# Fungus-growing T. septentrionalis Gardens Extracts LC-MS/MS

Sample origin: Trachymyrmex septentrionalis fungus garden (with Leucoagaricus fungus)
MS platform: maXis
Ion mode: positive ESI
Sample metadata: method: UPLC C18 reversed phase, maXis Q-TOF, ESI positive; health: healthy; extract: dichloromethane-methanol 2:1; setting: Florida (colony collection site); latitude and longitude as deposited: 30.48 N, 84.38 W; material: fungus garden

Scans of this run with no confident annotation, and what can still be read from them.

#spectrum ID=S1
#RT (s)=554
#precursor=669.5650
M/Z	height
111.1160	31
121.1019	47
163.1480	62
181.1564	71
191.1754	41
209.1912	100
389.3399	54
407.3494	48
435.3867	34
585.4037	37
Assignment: Tentative composition C40H77O7+. Much of the strong signal is not assigned to this ion.

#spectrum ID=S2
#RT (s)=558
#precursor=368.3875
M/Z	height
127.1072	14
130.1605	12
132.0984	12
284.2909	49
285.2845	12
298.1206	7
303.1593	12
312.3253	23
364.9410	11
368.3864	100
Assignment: Neutral losses: C4H8 to 312.3253. Tentative composition C24H50NO+. A better scan would help confirm this.

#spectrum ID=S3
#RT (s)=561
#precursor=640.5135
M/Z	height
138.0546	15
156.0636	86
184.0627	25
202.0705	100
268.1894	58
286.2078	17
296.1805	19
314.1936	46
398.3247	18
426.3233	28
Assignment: Tentative composition C37H70NO7+. Confidence 0.85.

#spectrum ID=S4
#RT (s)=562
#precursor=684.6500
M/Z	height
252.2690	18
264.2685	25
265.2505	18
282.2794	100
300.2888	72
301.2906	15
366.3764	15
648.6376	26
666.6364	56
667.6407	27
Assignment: Probably Cer 42:0;O4, C42H85NO5, as [M+H]+. Confidence 0.74.

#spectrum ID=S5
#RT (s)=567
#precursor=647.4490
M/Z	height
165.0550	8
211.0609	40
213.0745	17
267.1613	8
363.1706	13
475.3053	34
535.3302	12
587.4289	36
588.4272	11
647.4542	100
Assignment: Neutral losses: C2H4O2 to 587.4289.

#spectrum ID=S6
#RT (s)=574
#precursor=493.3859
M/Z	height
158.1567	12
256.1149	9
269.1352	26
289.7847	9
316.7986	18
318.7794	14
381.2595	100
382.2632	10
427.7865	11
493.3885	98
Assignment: C28H54NaO5+; most likely C28H54O5 as [M+Na]+. No structure assigned. A better scan would help confirm this. Confidence 0.77.
Structure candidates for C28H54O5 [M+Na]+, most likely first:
  2-ethylhexyl 6-[6-(2-ethylhexoxy)-6-oxohexoxy]hexanoate, CCCCC(CC)COC(=O)CCCCCOCCCCCC(=O)OCC(CC)CCCC (17%)
  none of these (83%)

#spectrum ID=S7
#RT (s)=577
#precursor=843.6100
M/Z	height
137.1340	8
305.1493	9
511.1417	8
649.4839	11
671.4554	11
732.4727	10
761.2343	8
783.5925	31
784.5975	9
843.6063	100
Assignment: Neutral losses: C2H4O2 to 783.5925.

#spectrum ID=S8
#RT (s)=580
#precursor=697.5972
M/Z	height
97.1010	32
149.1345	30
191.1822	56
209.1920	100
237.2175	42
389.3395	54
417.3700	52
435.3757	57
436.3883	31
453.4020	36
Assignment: Low-mass fragments fit 97.1010 C7H13+.
